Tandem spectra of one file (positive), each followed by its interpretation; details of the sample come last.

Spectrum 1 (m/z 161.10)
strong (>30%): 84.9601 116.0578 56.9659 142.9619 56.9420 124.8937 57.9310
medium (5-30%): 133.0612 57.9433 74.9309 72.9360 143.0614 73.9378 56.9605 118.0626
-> Reads as inorganic or metal-containing ion. A better scan would help confirm this. Elutes at 142 s.

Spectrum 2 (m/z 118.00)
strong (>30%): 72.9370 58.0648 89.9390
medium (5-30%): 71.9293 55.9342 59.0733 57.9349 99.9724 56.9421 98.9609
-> Reads as inorganic or metal-containing ion. Elutes at 142 s.

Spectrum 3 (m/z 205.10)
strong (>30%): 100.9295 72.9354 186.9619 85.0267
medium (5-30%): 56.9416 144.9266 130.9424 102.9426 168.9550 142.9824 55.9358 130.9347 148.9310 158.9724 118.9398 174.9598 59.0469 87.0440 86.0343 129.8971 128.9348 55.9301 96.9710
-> Reads as inorganic or metal-containing ion. A better scan would help confirm this. Elutes at 142 s.

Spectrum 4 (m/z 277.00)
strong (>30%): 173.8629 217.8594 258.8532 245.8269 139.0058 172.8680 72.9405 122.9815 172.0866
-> Reads as inorganic or metal-containing ion. A better scan would help confirm this. The spectrum may be mixed. Elutes at 142 s.

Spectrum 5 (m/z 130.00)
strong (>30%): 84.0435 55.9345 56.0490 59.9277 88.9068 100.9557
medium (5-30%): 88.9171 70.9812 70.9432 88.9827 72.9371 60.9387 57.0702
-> Reads as inorganic or metal-containing ion. Elutes at 142 s.

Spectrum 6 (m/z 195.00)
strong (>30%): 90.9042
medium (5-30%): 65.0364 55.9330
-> Reads as inorganic or metal-containing ion. A better scan would help confirm this. Elutes at 142 s.

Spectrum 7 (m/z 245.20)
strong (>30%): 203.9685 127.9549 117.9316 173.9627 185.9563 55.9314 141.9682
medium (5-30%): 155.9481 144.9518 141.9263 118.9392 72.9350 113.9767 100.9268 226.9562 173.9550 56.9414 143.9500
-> Reads as inorganic or metal-containing ion. Elutes at 142 s.

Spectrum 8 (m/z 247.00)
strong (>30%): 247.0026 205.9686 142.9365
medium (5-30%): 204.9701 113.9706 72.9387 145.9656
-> Reads as inorganic or metal-containing ion. A better scan would help confirm this. Elutes at 143 s.

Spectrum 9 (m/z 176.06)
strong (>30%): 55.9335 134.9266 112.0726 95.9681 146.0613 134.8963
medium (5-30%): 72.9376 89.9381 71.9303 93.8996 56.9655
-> Reads as inorganic or metal-containing ion. Elutes at 143 s.

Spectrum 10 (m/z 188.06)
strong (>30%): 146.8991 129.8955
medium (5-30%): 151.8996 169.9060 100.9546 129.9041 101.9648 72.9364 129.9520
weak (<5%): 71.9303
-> Reads as inorganic or metal-containing ion. A better scan would help confirm this. Elutes at 143 s.

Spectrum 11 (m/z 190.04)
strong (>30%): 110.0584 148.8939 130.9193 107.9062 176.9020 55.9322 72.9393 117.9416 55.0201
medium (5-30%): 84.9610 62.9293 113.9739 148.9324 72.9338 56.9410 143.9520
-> Reads as inorganic or metal-containing ion. A better scan would help confirm this. Elutes at 143 s.

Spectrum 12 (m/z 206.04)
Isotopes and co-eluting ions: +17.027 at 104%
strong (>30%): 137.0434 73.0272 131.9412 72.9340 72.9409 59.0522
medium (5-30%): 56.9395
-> Reads as inorganic or metal-containing ion. A better scan would help confirm this. Elutes at 143 s.

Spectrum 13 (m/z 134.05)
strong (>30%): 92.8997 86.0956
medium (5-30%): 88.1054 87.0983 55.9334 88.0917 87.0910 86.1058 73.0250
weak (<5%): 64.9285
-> Reads as inorganic or metal-containing ion. A better scan would help confirm this. Elutes at 143 s.

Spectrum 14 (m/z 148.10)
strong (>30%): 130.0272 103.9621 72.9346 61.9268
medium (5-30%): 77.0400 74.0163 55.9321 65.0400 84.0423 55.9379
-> Reads as inorganic or metal-containing ion. A better scan would help confirm this. Elutes at 143 s.

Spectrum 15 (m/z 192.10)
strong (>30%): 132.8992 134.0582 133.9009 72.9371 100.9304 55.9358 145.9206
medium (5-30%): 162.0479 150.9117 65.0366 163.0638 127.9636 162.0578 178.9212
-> Reads as inorganic or metal-containing ion. Elutes at 144 s.

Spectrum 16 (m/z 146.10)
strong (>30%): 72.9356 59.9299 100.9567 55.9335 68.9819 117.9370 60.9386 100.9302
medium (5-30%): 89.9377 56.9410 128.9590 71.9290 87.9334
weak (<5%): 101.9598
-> Reads as inorganic or metal-containing ion. Elutes at 144 s.

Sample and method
Source: Mus musculus
Instrument: ABI Sciex 5600 TripleTOF
Material: serum
Genotype: wild type
Treatment: untreated control
Sample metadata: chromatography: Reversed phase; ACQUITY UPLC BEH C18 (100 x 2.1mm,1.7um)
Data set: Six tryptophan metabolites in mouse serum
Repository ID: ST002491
